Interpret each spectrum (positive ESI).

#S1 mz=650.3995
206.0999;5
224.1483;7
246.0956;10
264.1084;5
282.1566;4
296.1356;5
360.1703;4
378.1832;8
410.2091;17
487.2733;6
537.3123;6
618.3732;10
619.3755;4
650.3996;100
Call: Losses from the precursor: CH4O to 618.3732. RT = 2.3 min

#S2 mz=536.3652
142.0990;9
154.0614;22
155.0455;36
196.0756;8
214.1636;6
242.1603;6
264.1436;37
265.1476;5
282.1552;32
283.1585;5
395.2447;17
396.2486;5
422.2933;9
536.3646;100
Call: Small ions: 155.0455 C6H7N2O3+, 154.0614 C6H8N3O2+. RT = 1.2 min

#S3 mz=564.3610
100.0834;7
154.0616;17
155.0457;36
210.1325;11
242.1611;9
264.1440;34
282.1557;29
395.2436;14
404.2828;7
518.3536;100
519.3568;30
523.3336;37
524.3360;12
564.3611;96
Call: Losses from the precursor: CH2O2 to 518.3536. Small ions: 155.0457 C6H7N2O3+. RT = 2.5 min

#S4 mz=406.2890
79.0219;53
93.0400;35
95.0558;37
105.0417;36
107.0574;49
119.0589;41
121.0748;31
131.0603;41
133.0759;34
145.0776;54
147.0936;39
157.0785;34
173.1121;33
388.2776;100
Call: Losses from the precursor: H2O to 388.2776. Small ions: 133.0759 C8H9N2+, 131.0603 C8H7N2+. RT = 0.5 min

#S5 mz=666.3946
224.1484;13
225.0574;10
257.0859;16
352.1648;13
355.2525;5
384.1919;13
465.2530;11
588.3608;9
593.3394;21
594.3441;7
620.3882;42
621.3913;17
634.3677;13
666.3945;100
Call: Losses from the precursor: CH4O to 634.3677, CH2O2 to 620.3882. RT = 2.1 min

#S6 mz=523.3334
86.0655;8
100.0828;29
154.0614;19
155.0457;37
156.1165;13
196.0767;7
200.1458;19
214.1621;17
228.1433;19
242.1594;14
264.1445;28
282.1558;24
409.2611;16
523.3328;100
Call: Small ions: 155.0457 C6H7N2O3+, 154.0614 C6H8N3O2+. RT = 1.7 min

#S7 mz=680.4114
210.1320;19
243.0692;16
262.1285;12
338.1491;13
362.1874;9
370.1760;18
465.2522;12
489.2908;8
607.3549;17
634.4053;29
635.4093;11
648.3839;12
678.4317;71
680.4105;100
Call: Losses from the precursor: CH4O to 648.3839, CH2O2 to 634.4053. RT = 2.6 min

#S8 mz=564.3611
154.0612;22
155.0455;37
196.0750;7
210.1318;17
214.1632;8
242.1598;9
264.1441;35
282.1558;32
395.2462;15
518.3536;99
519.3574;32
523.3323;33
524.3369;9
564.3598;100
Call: Losses from the precursor: CH2O2 to 518.3536. Small ions: 155.0455 C6H7N2O3+, 154.0612 C6H8N3O2+. RT = 2.6 min

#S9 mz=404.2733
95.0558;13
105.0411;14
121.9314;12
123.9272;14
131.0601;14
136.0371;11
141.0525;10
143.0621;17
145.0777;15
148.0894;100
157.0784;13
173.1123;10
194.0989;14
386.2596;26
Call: Small ions: 131.0601 C8H7N2+. RT = 0.4 min

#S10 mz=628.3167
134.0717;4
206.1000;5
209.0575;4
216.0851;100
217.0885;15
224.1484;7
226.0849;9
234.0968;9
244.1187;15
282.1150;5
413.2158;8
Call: Ion formula probably C32H46N5O6S+. This ion alone may not settle the call. Confidence 0.66. RT = 2.2 min.
Fragment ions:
- 413.2158 = C25H33O3S+
- 234.0968 = C9H16NO6+
- 206.1000 = C12H16NS+
- 134.0717 = C7H8N3+

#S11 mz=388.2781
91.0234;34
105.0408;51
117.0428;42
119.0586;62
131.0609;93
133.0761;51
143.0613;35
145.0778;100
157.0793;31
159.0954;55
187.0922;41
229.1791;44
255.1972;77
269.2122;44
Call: Small ions: 133.0761 C8H9N2+, 131.0609 C8H7N2+. RT = 1.5 min

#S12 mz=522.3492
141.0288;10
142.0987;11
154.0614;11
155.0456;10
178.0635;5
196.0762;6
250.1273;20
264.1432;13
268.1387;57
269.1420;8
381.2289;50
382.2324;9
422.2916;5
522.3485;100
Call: Small ions: 155.0456 C6H7N2O3+, 154.0614 C6H8N3O2+. RT = 0.9 min

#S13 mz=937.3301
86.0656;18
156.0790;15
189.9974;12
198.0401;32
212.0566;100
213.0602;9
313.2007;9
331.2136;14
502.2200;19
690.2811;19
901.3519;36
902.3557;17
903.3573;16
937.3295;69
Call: Losses from the precursor: HCl to 901.3519. RT = 1.9 min

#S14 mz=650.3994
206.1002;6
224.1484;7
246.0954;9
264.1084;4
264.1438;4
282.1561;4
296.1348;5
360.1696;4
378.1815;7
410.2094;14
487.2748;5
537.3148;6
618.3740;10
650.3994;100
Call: No annotation. RT = 2.3 min

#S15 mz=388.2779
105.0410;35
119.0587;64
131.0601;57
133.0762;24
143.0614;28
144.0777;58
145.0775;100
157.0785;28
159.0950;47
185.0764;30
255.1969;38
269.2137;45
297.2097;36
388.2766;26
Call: Small ions: 133.0762 C8H9N2+, 131.0601 C8H7N2+. RT = 0.4 min

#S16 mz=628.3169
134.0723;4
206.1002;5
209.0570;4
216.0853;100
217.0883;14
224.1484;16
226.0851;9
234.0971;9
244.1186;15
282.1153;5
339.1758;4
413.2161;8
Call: Ion formula probably C32H46N5O6S+. This ion alone may not settle the call. Confidence 0.67. RT = 2.2 min.
Fragment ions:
- 413.2161 = C25H33O3S+
- 282.1153 = C14H20NO3S+
- 234.0971 = C9H16NO6+
- 226.0851 = C6H16N3O4S+
- 216.0853 = C7H12N4O4+•
- 206.1002 = C12H16NS+

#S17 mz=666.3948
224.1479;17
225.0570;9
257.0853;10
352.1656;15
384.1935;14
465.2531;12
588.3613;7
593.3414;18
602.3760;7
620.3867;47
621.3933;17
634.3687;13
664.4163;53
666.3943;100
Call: Losses from the precursor: CH4O to 634.3687, CH2O2 to 620.3867, CH2O2 + H2O to 602.3760. RT = 2.0 min

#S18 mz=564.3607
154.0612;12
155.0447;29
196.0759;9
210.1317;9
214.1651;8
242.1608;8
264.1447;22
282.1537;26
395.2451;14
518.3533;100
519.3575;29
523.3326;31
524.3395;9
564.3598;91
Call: Losses from the precursor: CH2O2 to 518.3533. Small ions: 155.0447 C6H7N2O3+, 154.0612 C6H8N3O2+. RT = 2.5 min

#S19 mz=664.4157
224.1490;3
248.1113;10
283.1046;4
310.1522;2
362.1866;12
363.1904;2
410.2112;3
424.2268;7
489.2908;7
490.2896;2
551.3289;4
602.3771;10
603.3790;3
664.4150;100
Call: Formula candidates: C33H59N3NaO9+ (95% of fragment height). Top candidate: [M+Na]+ of C33H59N3O9. If C33H59N3NaO9+: fragment formulas: 602.3771 C31H53N3NaO7+, 551.3289 C27H48N2NaO8+, 490.2896 C24H41N3NaO6+, 424.2268 C15H35N3NaO9+, 410.2112 C14H33N3NaO9+, 248.1113 C8H19NNaO6+. RT = 1.9 min

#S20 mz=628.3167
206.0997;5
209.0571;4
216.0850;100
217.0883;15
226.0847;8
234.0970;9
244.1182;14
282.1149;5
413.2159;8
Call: Ion formula probably C32H46N5O6S+. This ion alone may not settle the call. Confidence 0.51. RT = 2.1 min.
Fragment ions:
- 413.2159 = C25H33O3S+
- 244.1182 = C11H18NO5+
- 234.0970 = C9H16NO6+
- 206.0997 = C12H16NS+

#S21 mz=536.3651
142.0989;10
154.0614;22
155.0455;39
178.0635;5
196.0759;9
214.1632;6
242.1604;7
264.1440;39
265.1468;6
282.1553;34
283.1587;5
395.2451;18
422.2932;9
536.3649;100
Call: Small ions: 155.0455 C6H7N2O3+, 154.0614 C6H8N3O2+. RT = 1.2 min

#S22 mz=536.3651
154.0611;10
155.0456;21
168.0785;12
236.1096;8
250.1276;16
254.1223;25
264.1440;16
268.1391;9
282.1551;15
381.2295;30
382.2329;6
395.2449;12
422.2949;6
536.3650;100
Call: Small ions: 155.0456 C6H7N2O3+, 154.0611 C6H8N3O2+. RT = 1.1 min

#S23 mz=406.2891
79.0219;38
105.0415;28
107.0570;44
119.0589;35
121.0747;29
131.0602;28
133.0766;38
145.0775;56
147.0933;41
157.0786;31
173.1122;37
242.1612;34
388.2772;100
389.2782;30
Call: Losses from the precursor: H2O to 388.2772. Small ions: 133.0766 C8H9N2+, 131.0602 C8H7N2+. RT = 0.5 min

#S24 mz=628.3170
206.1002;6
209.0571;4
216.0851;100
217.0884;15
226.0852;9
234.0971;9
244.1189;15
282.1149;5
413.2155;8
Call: Ion formula probably C32H46N5O6S+. This ion alone may not settle the call. Confidence 0.68. RT = 2.2 min.
Fragment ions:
- 413.2155 = C25H33O3S+
- 234.0971 = C9H16NO6+
- 226.0852 = C6H16N3O4S+
- 206.1002 = C12H16NS+

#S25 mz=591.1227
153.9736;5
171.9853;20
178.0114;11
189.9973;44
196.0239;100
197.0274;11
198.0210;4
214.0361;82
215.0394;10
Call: Not annotated. RT = 0.4 min

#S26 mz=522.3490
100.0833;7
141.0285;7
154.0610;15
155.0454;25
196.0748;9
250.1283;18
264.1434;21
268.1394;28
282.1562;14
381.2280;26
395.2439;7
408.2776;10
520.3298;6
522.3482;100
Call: Small ions: 155.0454 C6H7N2O3+, 154.0610 C6H8N3O2+. RT = 0.9 min

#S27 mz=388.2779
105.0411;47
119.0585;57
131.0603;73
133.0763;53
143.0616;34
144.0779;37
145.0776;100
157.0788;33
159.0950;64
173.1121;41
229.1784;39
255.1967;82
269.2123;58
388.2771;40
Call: Small ions: 133.0763 C8H9N2+, 131.0603 C8H7N2+. RT = 0.5 min

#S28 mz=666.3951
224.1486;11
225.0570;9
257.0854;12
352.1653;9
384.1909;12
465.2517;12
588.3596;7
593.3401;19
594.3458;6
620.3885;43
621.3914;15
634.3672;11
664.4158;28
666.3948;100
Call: Losses from the precursor: CH4O to 634.3672, CH2O2 to 620.3885. RT = 2.0 min

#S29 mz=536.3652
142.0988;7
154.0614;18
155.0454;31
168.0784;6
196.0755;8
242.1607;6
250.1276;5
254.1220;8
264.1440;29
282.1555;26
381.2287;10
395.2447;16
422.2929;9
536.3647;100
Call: Small ions: 155.0454 C6H7N2O3+, 154.0614 C6H8N3O2+. RT = 1.1 min

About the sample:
Organism: Moorena bouillonii
Mass spectrometer: impact HD
Study design: Crude extracts of field-collected -cultured Moorena bouillonii and related Lyngbya cyanobacteria from many tropical sites were profiled by LC-MS/MS for molecular networking. Samples include QC and analysis blanks; sites include shrimp-associated and non-associated collections.
This injection: latitude and longitude as deposited: 16.85 N, 112.35 E; material: cyanobacterial biomass; setting: Paracel Islands; extract: dichloromethane-methanol (2:1); shrimp association: shrimp
Data set: Moorena bouillonii extracts
